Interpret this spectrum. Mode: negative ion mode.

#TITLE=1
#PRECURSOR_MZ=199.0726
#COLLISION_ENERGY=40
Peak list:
(61.988;100)
(82.030;2)
(155.083;6) C7H11N2O2- (CO2 lost)
(199.073;7) precursor
Tentative composition C8H11N2O4-. Confidence 0.85. The spectrum may be mixed. Observed at 3.2 min.

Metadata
Acquired on: Thermo Orbitrap Exploris 120
This injection: run type: pooled QC; chromatography: HILIC; Atlantis Premier BEH Z-HILIC Column (2.1 × 100 mm, 1.7 μm); material: Tumor cells
Data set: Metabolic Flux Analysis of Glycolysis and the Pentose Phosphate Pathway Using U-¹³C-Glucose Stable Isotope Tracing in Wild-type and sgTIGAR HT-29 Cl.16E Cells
